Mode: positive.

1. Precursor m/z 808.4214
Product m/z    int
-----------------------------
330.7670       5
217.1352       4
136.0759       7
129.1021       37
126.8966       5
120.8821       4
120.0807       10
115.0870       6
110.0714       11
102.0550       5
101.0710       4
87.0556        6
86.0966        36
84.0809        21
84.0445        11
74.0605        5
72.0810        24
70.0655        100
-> C39H59N7NaO10+; most likely C39H59N7O10 as [M+Na]+. No structure assigned. Another ion of the same compound would help confirm this. RT = 188 s.
Assigned peaks: 70.0655 = C4H8N+ | 72.0810 = C4H10N+ | 74.0605 = C3H8NO+ | 84.0445 = C4H6NO+ | 84.0809 = C5H10N+ | 86.0966 = C5H12N+ | 87.0556 = C3H7N2O+ | 102.0550 = C4H8NO2+ | 110.0714 = C5H8N3+ | 115.0870 = C5H11N2O+ | 120.0807 = C8H10N+ | 129.1021 = C6H13N2O+ | 136.0759 = C8H10NO+

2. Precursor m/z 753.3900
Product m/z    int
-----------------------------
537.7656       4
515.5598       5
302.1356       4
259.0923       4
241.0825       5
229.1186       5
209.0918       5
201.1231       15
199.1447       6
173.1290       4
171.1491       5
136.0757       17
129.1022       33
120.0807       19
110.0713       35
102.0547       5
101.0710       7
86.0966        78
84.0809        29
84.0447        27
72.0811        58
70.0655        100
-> Ion formula probably C35H54N8NaO9+. Another ion of the same compound would help confirm this. RT = 188 s.
Assigned peaks: 70.0655 = C4H8N+ | 72.0811 = C4H10N+ | 84.0447 = C4H6NO+ | 84.0809 = C5H10N+ | 86.0966 = C5H12N+ | 101.0710 = C4H9N2O+ | 102.0547 = C4H8NO2+ | 110.0713 = C5H8N3+ | 120.0807 = C8H10N+ | 129.1022 = C6H13N2O+ | 136.0757 = C8H10NO+ | 171.1491 = C9H19N2O+ | 173.1290 = C8H17N2O2+ | 199.1447 = C10H19N2O2+ | 201.1231 = C9H17N2O3+ | 209.0918 = C10H13N2O3+ | 229.1186 = C10H17N2O4+

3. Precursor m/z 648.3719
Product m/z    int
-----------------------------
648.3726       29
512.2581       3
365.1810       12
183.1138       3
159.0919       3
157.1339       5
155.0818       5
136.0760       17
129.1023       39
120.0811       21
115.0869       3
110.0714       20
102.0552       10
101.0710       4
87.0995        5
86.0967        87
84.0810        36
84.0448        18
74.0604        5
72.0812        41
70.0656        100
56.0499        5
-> Small ions: 155.0818 C7H11N2O2+, 136.0760 C8H10NO+, 129.1023 C6H13N2O+, 120.0811 C8H10N+, 110.0714 C5H8N3+, 102.0552 C4H8NO2+, 86.0967 C5H12N+, 84.0810 C5H10N+, 84.0448 C4H6NO+, 72.0812 C4H10N+, 70.0656 C4H8N+. Possible markers: 136.0760 (tyrosine immonium), 120.0811 (phenylalanine immonium), 110.0714 (histidine immonium). RT = 184 s

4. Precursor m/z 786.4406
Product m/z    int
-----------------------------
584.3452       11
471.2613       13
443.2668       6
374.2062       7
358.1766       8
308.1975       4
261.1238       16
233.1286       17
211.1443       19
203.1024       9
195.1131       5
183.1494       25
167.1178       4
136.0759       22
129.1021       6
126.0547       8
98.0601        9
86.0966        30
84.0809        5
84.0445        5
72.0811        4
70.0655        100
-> C39H60N7O10+; most likely C39H59N7O10 as [M+H]+. No structure assigned. RT = 186 s.
Assigned peaks: 70.0655 = C4H8N+ | 84.0445 = C4H6NO+ | 84.0809 = C5H10N+ | 86.0966 = C5H12N+ | 98.0601 = C5H8NO+ | 126.0547 = C6H8NO2+ | 129.1021 = C6H13N2O+ | 136.0759 = C8H10NO+ | 167.1178 = C9H15N2O+ | 183.1494 = C10H19N2O+ | 195.1131 = C10H15N2O2+ | 203.1024 = C8H15N2O4+ | 211.1443 = C11H19N2O2+ | 233.1286 = C13H17N2O2+ | 261.1238 = C14H17N2O3+ | 308.1975 = C16H26N3O3+ | 443.2668 = C24H35N4O4+ | 471.2613 = C25H35N4O5+

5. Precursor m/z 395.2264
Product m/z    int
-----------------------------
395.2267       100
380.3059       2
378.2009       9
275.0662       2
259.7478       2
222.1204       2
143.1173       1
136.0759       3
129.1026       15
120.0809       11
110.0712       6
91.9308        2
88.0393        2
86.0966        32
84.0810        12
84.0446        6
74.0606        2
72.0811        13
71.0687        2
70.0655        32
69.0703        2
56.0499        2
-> Neutral losses: NH3 to 378.2009. Small ions: 136.0759 C8H10NO+, 129.1026 C6H13N2O+, 120.0809 C8H10N+, 110.0712 C5H8N3+, 86.0966 C5H12N+, 84.0810 C5H10N+, 84.0446 C4H6NO+, 74.0606 C3H8NO+, 72.0811 C4H10N+, 70.0655 C4H8N+, 69.0703 C5H9+, 56.0499 C3H6N+. Possible markers: 120.0809 (phenylalanine immonium), 110.0712 (histidine immonium), 86.0966 (leucine or isoleucine immonium). Ranked ion formulas (unconfirmed): C17H32N4NaO5+ (87% of fragment height). RT = 188 s

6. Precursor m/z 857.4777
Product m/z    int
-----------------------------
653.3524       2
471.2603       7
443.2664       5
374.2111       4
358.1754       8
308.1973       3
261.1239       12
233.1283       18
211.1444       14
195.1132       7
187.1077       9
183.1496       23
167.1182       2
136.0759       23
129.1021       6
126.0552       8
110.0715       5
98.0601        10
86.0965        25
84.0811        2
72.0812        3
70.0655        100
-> C42H65N8O11+; most likely C42H64N8O11 as [M+H]+. No structure assigned. RT = 188 s.
Assigned peaks: 70.0655 = C4H8N+ | 86.0965 = C5H12N+ | 98.0601 = C5H8NO+ | 110.0715 = C5H8N3+ | 126.0552 = C6H8NO2+ | 129.1021 = C6H13N2O+ | 136.0759 = C8H10NO+ | 183.1496 = C10H19N2O+ | 187.1077 = C8H15N2O3+ | 195.1132 = C10H15N2O2+ | 211.1444 = C11H19N2O2+ | 233.1283 = C13H17N2O2+ | 261.1239 = C14H17N2O3+

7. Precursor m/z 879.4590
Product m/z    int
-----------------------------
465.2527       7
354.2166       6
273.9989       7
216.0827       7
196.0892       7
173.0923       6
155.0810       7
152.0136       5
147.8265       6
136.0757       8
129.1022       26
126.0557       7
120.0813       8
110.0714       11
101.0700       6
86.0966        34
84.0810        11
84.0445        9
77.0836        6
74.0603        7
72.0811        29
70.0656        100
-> C42H64N8NaO11+; most likely C42H64N8O11 as [M+Na]+. No structure assigned. Another ion of the same compound would help confirm this. RT = 188 s.
Assigned peaks: 70.0656 = C4H8N+ | 72.0811 = C4H10N+ | 74.0603 = C3H8NO+ | 84.0445 = C4H6NO+ | 84.0810 = C5H10N+ | 86.0966 = C5H12N+ | 110.0714 = C5H8N3+ | 120.0813 = C8H10N+ | 126.0557 = C6H8NO2+ | 129.1022 = C6H13N2O+ | 136.0757 = C8H10NO+ | 155.0810 = C7H11N2O2+ | 173.0923 = C7H13N2O3+

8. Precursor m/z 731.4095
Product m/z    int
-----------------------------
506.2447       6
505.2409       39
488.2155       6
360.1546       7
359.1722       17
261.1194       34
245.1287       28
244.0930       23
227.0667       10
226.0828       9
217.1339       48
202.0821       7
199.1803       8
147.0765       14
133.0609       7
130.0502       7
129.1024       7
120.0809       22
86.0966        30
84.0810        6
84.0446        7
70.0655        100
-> Ion formula probably C35H55N8O9+. RT = 185 s.
Assigned peaks: 70.0655 = C4H8N+ | 84.0446 = C4H6NO+ | 84.0810 = C5H10N+ | 86.0966 = C5H12N+ | 120.0809 = C8H10N+ | 129.1024 = C6H13N2O+ | 130.0502 = C5H8NO3+ | 133.0609 = C4H9N2O3+ | 147.0765 = C5H11N2O3+ | 199.1803 = C11H23N2O+ | 202.0821 = C7H12N3O4+ | 217.1339 = C13H17N2O+ | 226.0828 = C9H12N3O4+ | 227.0667 = C9H11N2O5+ | 244.0930 = C9H14N3O5+ | 245.1287 = C14H17N2O2+ | 261.1194 = C9H17N4O5+ | 488.2155 = C23H30N5O7+ | 505.2409 = C23H33N6O7+

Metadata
Species: Mus musculus
Instrument: Q Exactive
Material: stomach
Method: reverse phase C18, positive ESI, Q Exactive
Extract: methanol-water (1:1)
Project: ABX 3D Mouse Plates 1-16
